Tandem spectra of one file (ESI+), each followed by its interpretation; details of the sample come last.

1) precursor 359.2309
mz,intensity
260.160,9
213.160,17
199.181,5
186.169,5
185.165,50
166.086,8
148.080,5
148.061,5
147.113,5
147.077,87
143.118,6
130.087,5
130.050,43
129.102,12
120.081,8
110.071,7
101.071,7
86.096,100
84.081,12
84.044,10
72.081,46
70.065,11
Likely formula C16H30N4O5 ([M+H]+, ion C16H31N4O5+). Likely class: Polypeptides. RT = 0.6 min.
Peaks: 260.160 = C11H22N3O4+ loss of C5H9NO; 213.160 = C11H21N2O2+ loss of C5H10N2O3; 199.181 = C11H23N2O+ loss of C5H8N2O4; 185.165 = C10H21N2O+ loss of C6H10N2O4; 166.086 = C9H12NO2+ loss of C7H19N3O3; 148.061 = C5H10NO4+; 147.113 = C6H15N2O2+; 147.077 = C5H11N2O3+; 143.118 = C7H15N2O+; 130.087 = C6H12NO2+; 130.050 = C5H8NO3+; 129.102 = C6H13N2O+; 120.081 = C8H10N+; 110.071 = C5H8N3+; 101.071 = C4H9N2O+; 86.096 = C5H12N+; 84.081 = C5H10N+; 84.044 = C4H6NO+; 72.081 = C4H10N+; 70.065 = C4H8N+
Possible structures for C16H30N4O5 [M+H]+ (probability): Val-Leu-Gln, CC(C)CC(NC(=O)C(N)C(C)C)C(=O)NC(CCC(N)=O)C(=O)O, p=0.21; Val-Ile-Gln, CCC(C)C(NC(=O)C(N)C(C)C)C(=O)NC(CCC(N)=O)C(=O)O, p=0.12; other, p=0.67

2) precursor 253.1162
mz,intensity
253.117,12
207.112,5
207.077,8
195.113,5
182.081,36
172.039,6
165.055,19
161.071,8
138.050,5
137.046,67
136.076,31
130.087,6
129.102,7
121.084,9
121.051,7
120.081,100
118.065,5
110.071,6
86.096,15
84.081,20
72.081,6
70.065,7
Tentatively H-Phe-Ser-OH, NC(Cc1ccccc1)C(=O)NC(CO)C(=O)O or a related isomer (C12H16N2O4, [M+H]+). Likely class: Carboxylic acids and derivatives. RT = 0.5 min.
Peaks: 253.117 = C12H17N2O4+ precursor; 207.112 = C11H15N2O2+ loss of CH2O2; 207.077 = C10H11N2O3+ loss of C2H6O; 195.113 = C10H15N2O2+ loss of C2H2O2; 182.081 = C9H12NO3+ loss of C3H5NO; 172.039 = C10H6NO2+ loss of C2H11NO2; 165.055 = C9H9O3+ loss of C3H8N2O; 161.071 = C9H9N2O+ loss of C3H8O3; 136.076 = C8H10NO+ loss of C4H7NO3; 130.087 = C6H12NO2+ loss of C6H5NO2; 129.102 = C6H13N2O+ loss of C6H4O3; 120.081 = C8H10N+ loss of C4H7NO4; 118.065 = C8H8N+ loss of C4H9NO4; 86.096 = C5H12N+ loss of C7H5NO4; 84.081 = C5H10N+ loss of C7H7NO4; 72.081 = C4H10N+ loss of C8H7NO4; 70.065 = C4H8N+ loss of C8H9NO4
Possible structures for C12H16N2O4 [M+H]+ (probability): H-Phe-Ser-OH, NC(Cc1ccccc1)C(=O)NC(CO)C(=O)O, p=0.40; CC(N)C(=O)NC(Cc1ccc(O)cc1)C(=O)O, p=0.07; other, p=0.53

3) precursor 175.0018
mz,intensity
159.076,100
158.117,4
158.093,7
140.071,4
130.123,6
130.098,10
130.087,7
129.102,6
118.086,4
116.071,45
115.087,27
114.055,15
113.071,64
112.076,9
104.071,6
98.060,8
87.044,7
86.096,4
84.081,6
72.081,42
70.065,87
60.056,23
No annotation. RT = 0.4 min

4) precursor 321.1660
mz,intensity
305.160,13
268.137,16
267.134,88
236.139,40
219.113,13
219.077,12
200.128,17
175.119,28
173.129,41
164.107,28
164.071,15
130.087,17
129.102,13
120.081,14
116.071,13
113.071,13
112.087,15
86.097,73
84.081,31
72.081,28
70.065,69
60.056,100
Candidate ion formulas, none certain: C13H25N2O7+, score 0.74. If right, neutral C13H24N2O7, [M+H]+. Under C13H25N2O7+: fragment formulas: 267.134 C13H19N2O4+, 219.113 C12H15N2O2+, 219.077 C11H11N2O3+, 200.128 C10H18NO3+, 173.129 C8H17N2O2+, 164.107 C10H14NO+, 164.071 C9H10NO2+, 130.087 C6H12NO2+, 129.102 C6H13N2O+, 120.081 C8H10N+, 116.071 C5H10NO2+, 113.071 C5H9N2O+, 86.097 C5H12N+, 84.081 C5H10N+, 72.081 C4H10N+, 70.065 C4H8N+. Precursor loses 3 H2O to 267.134. RT = 0.6 min

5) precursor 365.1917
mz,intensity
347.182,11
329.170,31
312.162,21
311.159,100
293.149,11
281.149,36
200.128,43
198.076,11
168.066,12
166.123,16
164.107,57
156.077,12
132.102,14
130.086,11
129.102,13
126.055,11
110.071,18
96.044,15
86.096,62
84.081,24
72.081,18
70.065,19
Likely formula C15H28N2O8 ([M+H]+, ion C15H29N2O8+). RT = 0.5 min.
Peaks: 347.182 = C15H27N2O7+ loss of H2O; 329.170 = C15H25N2O6+ loss of 2 H2O; 311.159 = C15H23N2O5+ loss of 3 H2O; 293.149 = C15H21N2O4+ loss of H8O4; 281.149 = C14H21N2O4+ loss of CH8O4; 200.128 = C10H18NO3+ loss of C5H11NO5; 198.076 = C9H12NO4+ loss of C6H17NO4; 168.066 = C8H10NO3+ loss of C7H19NO5; 166.123 = C10H16NO+ loss of C5H13NO7; 164.107 = C10H14NO+; 132.102 = C6H14NO2+; 130.086 = C6H12NO2+; 129.102 = C6H13N2O+; 126.055 = C6H8NO2+; 96.044 = C5H6NO+; 86.096 = C5H12N+; 84.081 = C5H10N+; 72.081 = C4H10N+; 70.065 = C4H8N+

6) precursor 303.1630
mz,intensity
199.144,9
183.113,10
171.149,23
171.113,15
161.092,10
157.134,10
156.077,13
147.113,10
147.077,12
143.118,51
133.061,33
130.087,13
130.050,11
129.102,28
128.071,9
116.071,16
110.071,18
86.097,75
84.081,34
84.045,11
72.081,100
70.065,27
By mass alone: 116.071 C5H10NO2+, 86.097 C5H12N+, 84.081 C5H10N+, 84.045 C4H6NO+, 72.081 C4H10N+, 70.065 C4H8N+. Possible markers: 86.097 (leucine or isoleucine immonium), 84.081 (lysine or pipecolate immonium), 70.065 (proline immonium). RT = 0.4 min

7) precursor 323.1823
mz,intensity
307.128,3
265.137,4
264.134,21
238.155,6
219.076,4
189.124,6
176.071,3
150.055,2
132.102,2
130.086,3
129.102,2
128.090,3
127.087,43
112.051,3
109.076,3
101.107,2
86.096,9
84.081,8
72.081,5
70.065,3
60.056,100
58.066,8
Tentative composition C14H23N6O3+. RT = 0.5 min.
Peaks: 264.134 = C13H18N3O3+ loss of CH5N3; 238.155 = C12H20N3O2+ loss of C2H3N3O; 189.124 = C8H17N2O3+ loss of C6H6N4; 127.087 = C6H11N2O+ loss of C8H12N4O2; 86.096 = C5H12N+; 84.081 = C5H10N+; 72.081 = C4H10N+; 58.066 = C3H8N+

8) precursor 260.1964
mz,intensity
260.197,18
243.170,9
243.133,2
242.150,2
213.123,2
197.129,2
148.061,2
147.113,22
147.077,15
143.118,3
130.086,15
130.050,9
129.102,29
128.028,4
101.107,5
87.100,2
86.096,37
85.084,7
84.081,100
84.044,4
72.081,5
Likely H-Lys-Leu-OH, CC(C)CC(NC(=O)C(N)CCCCN)C(=O)O or a close isomer (C12H25N3O3, [M+H]+). Likely class: Carboxylic acids and derivatives. RT = 0.4 min.
Peaks: 260.197 = C12H26N3O3+ precursor; 243.170 = C12H23N2O3+ loss of NH3; 147.113 = C6H15N2O2+ loss of C6H11NO; 147.077 = C5H11N2O3+ loss of C7H15N; 130.086 = C6H12NO2+ loss of C6H14N2O; 130.050 = C5H8NO3+ loss of C7H18N2; 129.102 = C6H13N2O+ loss of C6H13NO2; 101.107 = C5H13N2+ loss of C7H13NO3; 86.096 = C5H12N+ loss of C7H14N2O3; 84.081 = C5H10N+ loss of C7H16N2O3; 84.044 = C4H6NO+ loss of C8H20N2O2; 72.081 = C4H10N+ loss of C8H16N2O3
Possible structures for C12H25N3O3 [M+H]+ (probability): Lysyl-Isoleucine, CCC(C)C(NC(=O)C(N)CCCCN)C(=O)O, p=0.09; isoleucyl-lysine, CCC(C)C(N)C(=O)NC(CCCCN)C(=O)O, p=0.05; H-Lys-Leu-OH, CC(C)CC(NC(=O)C(N)CCCCN)C(=O)O, p=0.05; 6-amino-2-(2-aminohexanoylamino)hexanoic acid, CCCCC(N)C(=O)NC(CCCCN)C(=O)O, p=0.03; other, p=0.78

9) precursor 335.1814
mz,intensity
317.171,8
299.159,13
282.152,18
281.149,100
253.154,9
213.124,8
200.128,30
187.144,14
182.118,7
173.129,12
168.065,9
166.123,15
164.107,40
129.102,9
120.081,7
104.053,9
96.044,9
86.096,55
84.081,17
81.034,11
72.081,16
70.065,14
Candidate ion formulas, none certain: C14H27N2O7+, score 0.64. If right, neutral C14H26N2O7, [M+H]+. Under C14H27N2O7+: peaks explained: 317.171 C14H25N2O6+, 299.159 C14H23N2O5+, 281.149 C14H21N2O4+, 253.154 C13H21N2O3+, 213.124 C10H17N2O3+, 200.128 C10H18NO3+, 187.144 C9H19N2O2+, 182.118 C10H16NO2+, 173.129 C8H17N2O2+, 168.065 C8H10NO3+, 166.123 C10H16NO+, 164.107 C10H14NO+, 129.102 C6H13N2O+, 120.081 C8H10N+, 96.044 C5H6NO+, 86.096 C5H12N+, 84.081 C5H10N+, 81.034 C5H5O+, 72.081 C4H10N+, 70.065 C4H8N+. Precursor loses 2 H2O to 299.159, 3 H2O to 281.149, C6H10O5 to 173.129. RT = 0.5 min

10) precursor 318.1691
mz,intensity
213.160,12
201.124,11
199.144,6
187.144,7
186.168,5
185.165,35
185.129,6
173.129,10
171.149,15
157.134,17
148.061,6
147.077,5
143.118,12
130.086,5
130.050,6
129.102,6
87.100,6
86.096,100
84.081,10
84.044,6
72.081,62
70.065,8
By mass alone: 130.050 C5H8NO3+, 86.096 C5H12N+, 84.081 C5H10N+, 84.044 C4H6NO+, 72.081 C4H10N+, 70.065 C4H8N+. Possible markers: 86.096 (leucine or isoleucine immonium). RT = 0.5 min

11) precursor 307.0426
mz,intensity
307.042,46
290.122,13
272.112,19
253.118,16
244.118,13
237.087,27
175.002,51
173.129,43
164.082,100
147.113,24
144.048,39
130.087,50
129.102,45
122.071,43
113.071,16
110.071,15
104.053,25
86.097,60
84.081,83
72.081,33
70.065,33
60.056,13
Precursor loses C5H8O4 to 175.002. By mass alone: 113.071 C5H9N2O+, 86.097 C5H12N+, 84.081 C5H10N+, 72.081 C4H10N+, 70.065 C4H8N+. Possible markers: 86.097 (leucine or isoleucine immonium), 84.081 (lysine or pipecolate immonium), 70.065 (proline immonium). RT = 0.5 min

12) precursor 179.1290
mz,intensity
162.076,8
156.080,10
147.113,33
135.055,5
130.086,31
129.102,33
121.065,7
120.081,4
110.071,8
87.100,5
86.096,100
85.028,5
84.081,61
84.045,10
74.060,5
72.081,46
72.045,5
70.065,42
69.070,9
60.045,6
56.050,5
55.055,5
Tentative composition C9H15N4+. The call may need more than this one scan. RT = 0.5 min.
Peaks: 120.081 = C8H10N+ loss of CH5N3; 110.071 = C5H8N3+ loss of C4H7N; 86.096 = C5H12N+ loss of C4H3N3; 84.081 = C5H10N+ loss of C4H5N3; 72.081 = C4H10N+ loss of C5H5N3; 70.065 = C4H8N+ loss of C5H7N3; 69.070 = C5H9+ loss of C4H6N4; 56.050 = C3H6N+ loss of C6H9N3; 55.055 = C4H7+ loss of C5H8N4

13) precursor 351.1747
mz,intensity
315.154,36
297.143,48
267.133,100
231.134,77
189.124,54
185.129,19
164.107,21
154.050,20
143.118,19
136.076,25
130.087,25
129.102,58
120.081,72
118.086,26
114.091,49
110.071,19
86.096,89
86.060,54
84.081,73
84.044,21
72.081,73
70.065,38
Likely formula C14H26N2O8 ([M+H]+, ion C14H27N2O8+). A better scan would help confirm this. RT = 0.6 min.
Peaks: 315.154 = C14H23N2O6+ loss of 2 H2O; 297.143 = C14H21N2O5+ loss of 3 H2O; 267.133 = C13H19N2O4+ loss of CH8O4; 231.134 = C10H19N2O4+ loss of C4H8O4; 189.124 = C8H17N2O3+ loss of C6H10O5; 185.129 = C9H17N2O2+ loss of C5H10O6; 164.107 = C10H14NO+ loss of C4H13NO7; 154.050 = C7H8NO3+ loss of C7H19NO5; 143.118 = C7H15N2O+; 136.076 = C8H10NO+; 130.087 = C6H12NO2+; 129.102 = C6H13N2O+; 120.081 = C8H10N+; 118.086 = C5H12NO2+; 114.091 = C6H12NO+; 86.096 = C5H12N+; 86.060 = C4H8NO+; 84.081 = C5H10N+; 84.044 = C4H6NO+; 72.081 = C4H10N+; 70.065 = C4H8N+

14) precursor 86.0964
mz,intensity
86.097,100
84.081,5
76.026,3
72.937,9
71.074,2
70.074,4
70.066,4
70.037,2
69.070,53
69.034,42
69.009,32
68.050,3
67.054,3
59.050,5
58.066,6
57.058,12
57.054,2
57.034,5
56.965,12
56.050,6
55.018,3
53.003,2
Likely formula C5H11N ([M+H]+, ion C5H12N+). RT = 0.6 min

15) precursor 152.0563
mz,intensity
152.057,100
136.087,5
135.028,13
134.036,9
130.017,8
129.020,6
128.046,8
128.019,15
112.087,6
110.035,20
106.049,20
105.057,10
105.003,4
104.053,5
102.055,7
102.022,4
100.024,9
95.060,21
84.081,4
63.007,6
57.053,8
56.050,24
Composition C5H6N5O+; not identified further. RT = 0.4 min

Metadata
Source: Mus musculus
Acquired on: Q-Exactive
Preparation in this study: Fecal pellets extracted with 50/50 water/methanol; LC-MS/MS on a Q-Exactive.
Treatment: room air control
Latitude and longitude as deposited: 32.84 N, 117.26 W
Time: collection 1
Setting: On counter
Material: feces
Medium: high-fat diet
Cage: 8
Genotype: LDLR knockout
Dose: 6 weeks
Extract: 50/50 water/methanol
Title: Mouse Fecal Metabolites
